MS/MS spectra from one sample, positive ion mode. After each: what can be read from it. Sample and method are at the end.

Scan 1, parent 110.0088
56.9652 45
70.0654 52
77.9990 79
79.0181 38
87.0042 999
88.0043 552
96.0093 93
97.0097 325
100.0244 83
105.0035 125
Probably not a sample metabolite as such: magnesium adduct ion, MgC3H4NO2+. Confidence 0.94. Eluted at 322 s.

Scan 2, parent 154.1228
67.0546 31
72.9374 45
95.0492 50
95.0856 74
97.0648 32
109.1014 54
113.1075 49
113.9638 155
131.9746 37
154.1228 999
Best ion formula, uncertain: C9H16NO+. Eluted at 334 s.

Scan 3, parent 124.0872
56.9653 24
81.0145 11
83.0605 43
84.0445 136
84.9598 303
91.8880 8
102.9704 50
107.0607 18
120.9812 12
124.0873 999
Best ion formula, uncertain: C6H10N3+. The call may need more than this one scan. Eluted at 340 s.

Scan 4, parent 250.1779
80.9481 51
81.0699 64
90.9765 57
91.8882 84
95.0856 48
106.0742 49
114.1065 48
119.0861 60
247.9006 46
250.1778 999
The ion is C13H25NNaO2+. Another ion of the same compound would help confirm this. Eluted at 339 s.

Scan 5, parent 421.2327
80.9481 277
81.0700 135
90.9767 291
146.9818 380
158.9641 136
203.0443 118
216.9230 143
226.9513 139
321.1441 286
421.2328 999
Low-mass fragments fit 81.0700 C6H9+. Eluted at 336 s.

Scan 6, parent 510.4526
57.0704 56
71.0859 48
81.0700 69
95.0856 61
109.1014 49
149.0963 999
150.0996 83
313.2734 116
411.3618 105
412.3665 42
Ranked ion formulas (unconfirmed): C31H60NO4+ 0.81. Under C31H60NO4+: fragments: 411.3618 C29H47O+, 313.2734 C19H37O3+, 149.0963 C10H13O+, 109.1014 C8H13+, 95.0856 C7H11+, 81.0700 C6H9+, 71.0859 C5H11+, 57.0704 C4H9+. Eluted at 345 s.

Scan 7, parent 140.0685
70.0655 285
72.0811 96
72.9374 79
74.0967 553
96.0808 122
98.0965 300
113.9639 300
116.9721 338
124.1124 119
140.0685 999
Low-mass fragments fit 72.0811 C4H10N+, 70.0655 C4H8N+. Often a marker: 70.0655 (proline immonium); isomers are possible. Eluted at 339 s.

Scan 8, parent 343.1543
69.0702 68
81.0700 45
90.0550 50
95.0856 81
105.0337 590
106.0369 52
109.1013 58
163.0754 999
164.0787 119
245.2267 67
Tentatively Di(propylene glycol) dibenzoate, CC(COCC(C)OC(=O)c1ccccc1)OC(=O)c1ccccc1 (C20H22O5, [M+H]+). Confidence 0.58. Eluted at 339 s.
Possible structures for C20H22O5 [M+H]+ (probability): 58% Di(propylene glycol) dibenzoate, CC(COCC(C)OC(=O)c1ccccc1)OC(=O)c1ccccc1; 11% 2-(2-benzoyloxypropoxy)propyl benzoate, CC(COC(=O)c1ccccc1)OCC(C)OC(=O)c1ccccc1; 10% 3-(3-benzoyloxypropoxy)propyl benzoate, O=C(OCCCOCCCOC(=O)c1ccccc1)c1ccccc1; 9% 2-(1-benzoyloxypropan-2-yloxy)propyl benzoate, CC(COC(=O)c1ccccc1)OC(C)COC(=O)c1ccccc1; 12% not listed
Peaks: 163.0754: C10H11O2+; 109.1013: C8H13+; 105.0337: C7H5O+; 95.0856: C7H11+; 81.0700: C6H9+; 69.0702: C5H9+

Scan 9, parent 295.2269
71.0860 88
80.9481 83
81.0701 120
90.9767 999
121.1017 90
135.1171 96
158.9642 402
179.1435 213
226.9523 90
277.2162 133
Likely formula C18H30O3 ([M+H]+, ion C18H31O3+). Much of the strong signal is not assigned to this ion. Eluted at 332 s.

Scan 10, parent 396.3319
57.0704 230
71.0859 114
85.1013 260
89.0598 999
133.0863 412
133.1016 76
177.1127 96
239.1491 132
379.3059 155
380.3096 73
Tentatively 2-[2-[2-[2-(2-decoxyethoxy)ethoxy]ethoxy]ethoxy]ethanol, CCCCCCCCCCOCCOCCOCCOCCOCCO or a related isomer (C20H42O6, [M+NH4]+). Confidence 0.50. Eluted at 323 s.
Possible structures for C20H42O6 [M+NH4]+ (probability): 50% 2-[2-[2-[2-(2-decoxyethoxy)ethoxy]ethoxy]ethoxy]ethanol, CCCCCCCCCCOCCOCCOCCOCCOCCO; 6% CCCCC(C)CCCCOCCOCCOCCOCCOCCO; 5% CCCCCCC(C)CCOCCOCCOCCOCCOCCO; 4% CC(C)CCCCCCCOCCOCCOCCOCCOCCO; 4% CCCCCC(C)CCCOCCOCCOCCOCCOCCO; 31% not listed
Peaks: 379.3059: C20H43O6+; 239.1491: C10H23O6+; 177.1127: C8H17O4+; 133.1016: C10H13+; 133.0863: C6H13O3+; 89.0598: C4H9O2+; 85.1013: C6H13+; 71.0859: C5H11+; 57.0704: C4H9+

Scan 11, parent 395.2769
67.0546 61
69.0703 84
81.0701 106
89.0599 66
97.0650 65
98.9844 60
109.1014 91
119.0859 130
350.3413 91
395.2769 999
Probably MG 18:1;O, C21H40O5, as [M+Na]+. Another ion of the same compound would help confirm this. Confidence 0.79. Eluted at 344 s.
Peaks: 395.2769: C21H40NaO5+ precursor; 119.0859: C9H11+; 109.1014: C8H13+; 97.0650: C6H9O+; 81.0701: C6H9+; 69.0703: C5H9+; 67.0546: C5H7+

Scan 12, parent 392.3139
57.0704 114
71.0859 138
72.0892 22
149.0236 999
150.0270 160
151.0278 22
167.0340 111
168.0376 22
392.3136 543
The ion is C22H43NNaO3+. Another ion of the same compound would help confirm this. Eluted at 343 s.

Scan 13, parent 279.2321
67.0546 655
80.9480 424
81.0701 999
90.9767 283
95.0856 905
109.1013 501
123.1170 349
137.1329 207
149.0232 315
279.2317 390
A weak lead: FA 18:2;O, C18H32O3, [M+H-H2O]+. Confidence 0.64. Eluted at 324 s.
Peaks: 279.2317: C18H31O2+ precursor; 137.1329: C10H17+; 123.1170: C9H15+; 109.1013: C8H13+; 95.0856: C7H11+; 81.0701: C6H9+; 67.0546: C5H7+

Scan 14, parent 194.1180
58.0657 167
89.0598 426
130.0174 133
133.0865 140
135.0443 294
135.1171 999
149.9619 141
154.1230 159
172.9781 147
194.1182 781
Best ion formula, uncertain: C11H16NO2+. Confidence 0.64. Eluted at 343 s.
Possible structures for C11H16NO2 [M]+ (probability): 37% (3-carboxyphenyl)methyl-trimethylazanium, C[N+](C)(C)Cc1cccc(C(=O)O)c1; 11% (4-carboxyphenyl)methyl-trimethylazanium, C[N+](C)(C)Cc1ccc(C(=O)O)cc1; 52% not listed
Peaks: 194.1182: C11H16NO2+ precursor; 135.1171: C10H15+; 135.0443: C8H7O2+; 58.0657: C3H8N+

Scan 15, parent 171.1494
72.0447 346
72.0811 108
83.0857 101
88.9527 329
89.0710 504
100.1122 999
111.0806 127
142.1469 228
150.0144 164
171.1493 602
Likely formula C9H18N2O ([M+H]+, ion C9H19N2O+). Confidence 0.83. Eluted at 328 s.
Peaks: 171.1493: C9H19N2O+ precursor; 111.0806: C7H11O+; 100.1122: C6H14N+; 89.0710: C3H9N2O+; 83.0857: C6H11+; 72.0811: C4H10N+; 72.0447: C3H6NO+

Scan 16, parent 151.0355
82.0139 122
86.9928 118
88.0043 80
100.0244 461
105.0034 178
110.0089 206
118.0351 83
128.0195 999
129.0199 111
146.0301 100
Probably not a sample metabolite as such: magnesium adduct ion, MgC5H7N2O2+. Confidence 0.79. Eluted at 326 s.

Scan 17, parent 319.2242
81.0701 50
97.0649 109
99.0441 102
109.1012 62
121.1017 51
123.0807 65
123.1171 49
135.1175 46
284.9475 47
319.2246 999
Likely formula C18H32O3 ([M+Na]+, ion C18H32NaO3+). Another ion of the same compound would help confirm this. Confidence 0.72. Eluted at 345 s.
Peaks: 319.2246: C18H32NaO3+ precursor; 135.1175: C10H15+; 123.1171: C9H15+; 123.0807: C8H11O+; 121.1017: C9H13+; 109.1012: C8H13+; 99.0441: C5H7O2+; 97.0649: C6H9O+; 81.0701: C6H9+

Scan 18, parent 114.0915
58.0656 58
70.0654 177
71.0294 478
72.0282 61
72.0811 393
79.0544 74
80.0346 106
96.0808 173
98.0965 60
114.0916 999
Likely formula C6H11NO ([M+H]+, ion C6H12NO+). Confidence 0.85. Eluted at 327 s.
Possible structures for C6H11NO [M+H]+ (probability): 8% 3-iminohexan-2-one, CCCC(=N)C(C)=O; 5% 2-Acetylpyrrolidine, CC(=O)C1CCCN1; 3% 5-iminohexan-2-one, CC(=N)CCC(C)=O; 84% not listed
Peaks: 114.0916: C6H12NO+ precursor; 96.0808: C6H10N+; 79.0544: C6H7+; 72.0811: C4H10N+; 70.0654: C4H8N+; 58.0656: C3H8N+

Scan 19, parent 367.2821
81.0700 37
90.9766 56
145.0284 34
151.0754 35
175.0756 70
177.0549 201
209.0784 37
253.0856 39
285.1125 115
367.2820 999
The ion is C20H40NaO4+. Another ion of the same compound would help confirm this. Eluted at 333 s.

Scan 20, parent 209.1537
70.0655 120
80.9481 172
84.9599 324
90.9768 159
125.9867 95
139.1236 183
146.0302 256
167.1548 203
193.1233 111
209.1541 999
Low-mass fragments fit 167.1548 C10H19N2+, 139.1236 C8H15N2+. Eluted at 332 s.

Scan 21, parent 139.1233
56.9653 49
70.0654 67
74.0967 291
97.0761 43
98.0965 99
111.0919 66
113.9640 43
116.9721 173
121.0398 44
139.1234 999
Best ion formula, uncertain: C8H15N2+. This scan alone may not settle the call. Confidence 0.72. Eluted at 336 s.
Peaks: 139.1234: C8H15N2+ precursor; 111.0919: C6H11N2+; 98.0965: C6H12N+; 97.0761: C5H9N2+; 74.0967: C4H12N+; 70.0654: C4H8N+

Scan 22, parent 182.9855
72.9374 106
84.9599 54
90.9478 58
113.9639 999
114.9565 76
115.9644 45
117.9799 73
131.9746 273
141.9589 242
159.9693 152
Reads as inorganic or metal-containing ion. Confidence 0.80. Eluted at 323 s.

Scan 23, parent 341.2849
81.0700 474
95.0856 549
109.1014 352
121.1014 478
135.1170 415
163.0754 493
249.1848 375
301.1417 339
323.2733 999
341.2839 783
Best ion formula, uncertain: C24H37O+. Confidence 0.74. Eluted at 345 s.
Peaks: 341.2839: C24H37O+ precursor; 323.2733: C24H35+; 135.1170: C10H15+; 121.1014: C9H13+; 109.1014: C8H13+; 95.0856: C7H11+; 81.0700: C6H9+

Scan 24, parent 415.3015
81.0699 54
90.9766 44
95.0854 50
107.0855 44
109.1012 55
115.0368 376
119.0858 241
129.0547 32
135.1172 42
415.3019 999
Low-mass fragments fit 135.1172 C10H15+, 129.0547 C6H9O3+, 119.0858 C9H11+, 109.1012 C8H13+, 107.0855 C8H11+, 95.0854 C7H11+, 81.0699 C6H9+. Eluted at 325 s.

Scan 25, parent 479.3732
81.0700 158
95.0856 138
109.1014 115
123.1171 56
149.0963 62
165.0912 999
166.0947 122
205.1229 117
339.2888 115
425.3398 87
Likely formula C29H50O5 ([M+H]+, ion C29H51O5+). Confidence 0.79. Eluted at 330 s.
Possible structures for C29H50O5 [M+H]+ (probability): 30% Cc1c(C)c2c(c(C)c1O)CCC(C)(CCCC(C)CCCC(C)(O)CCC(O)C(C)(C)O)O2; 7% CCC(O)C(O)CCC(C)(O)CCCC(C)CCCC1(C)CCc2c(C)c(O)c(C)c(C)c2O1; 6% Cc1c(C)c2c(c(C)c1O)CCC(C)(CCCC(CO)CCCC(CO)CCCC(C)CO)O2; 3% Cc1c(C)c(O)c(CCC(C)(O)CCCC(C)CCCC(C)CCCC(C)C(=O)O)c(C)c1O (in silico); 54% not listed
Peaks: 339.2888: C21H39O3+; 205.1229: C13H17O2+; 165.0912: C10H13O2+; 149.0963: C10H13O+; 123.1171: C9H15+; 109.1014: C8H13+; 95.0856: C7H11+; 81.0700: C6H9+

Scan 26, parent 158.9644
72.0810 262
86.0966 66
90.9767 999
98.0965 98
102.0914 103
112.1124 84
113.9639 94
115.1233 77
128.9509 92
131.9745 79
Reads as inorganic or metal-containing ion. This scan alone may not settle the call. Confidence 0.78. Eluted at 338 s.

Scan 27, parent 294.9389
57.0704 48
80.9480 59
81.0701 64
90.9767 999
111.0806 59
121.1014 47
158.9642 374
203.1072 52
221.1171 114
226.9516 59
Probably not a sample metabolite as such: salt cluster ion, C4O4F6Na3+. Confidence 0.96. Eluted at 331 s.

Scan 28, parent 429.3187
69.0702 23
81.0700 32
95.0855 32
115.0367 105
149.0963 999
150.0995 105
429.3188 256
Likely formula C22H46O6 ([M+Na]+, ion C22H46NaO6+). Confidence 0.72. Eluted at 345 s.
Peaks: 429.3188: C22H46NaO6+ precursor; 149.0963: C10H13O+; 115.0367: C3H8NaO3+

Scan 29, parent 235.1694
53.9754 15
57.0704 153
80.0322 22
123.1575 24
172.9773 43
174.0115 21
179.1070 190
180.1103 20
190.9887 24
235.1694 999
[M+H]+ of C15H22O2, probably 3,5-Ditert-butyl-4-hydroxybenzaldehyde, CC(C)(C)c1cc(C=O)cc(C(C)(C)C)c1O. This scan alone may not settle the call. Confidence 0.80. Eluted at 326 s.
Possible structures for C15H22O2 [M+H]+ (probability): 80% 3,5-Ditert-butyl-4-hydroxybenzaldehyde, CC(C)(C)c1cc(C=O)cc(C(C)(C)C)c1O; 7% 3,5-Di-tert-butylsalicylaldehyde, CC(C)(C)c1cc(C=O)c(O)c(C(C)(C)C)c1; 13% not listed
Peaks: 235.1694: C15H23O2+ precursor; 179.1070: C11H15O2+; 57.0704: C4H9+

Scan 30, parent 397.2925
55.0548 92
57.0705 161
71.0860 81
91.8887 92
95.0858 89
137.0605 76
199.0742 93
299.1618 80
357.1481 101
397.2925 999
Probably MG 18:0;O, C21H42O5, as [M+Na]+. Another ion of the same compound would help confirm this. Confidence 0.77. Eluted at 333 s.
Peaks: 397.2925: C21H42NaO5+ precursor; 137.0605: C8H9O2+; 95.0858: C7H11+; 71.0860: C5H11+; 57.0705: C4H9+; 55.0548: C4H7+
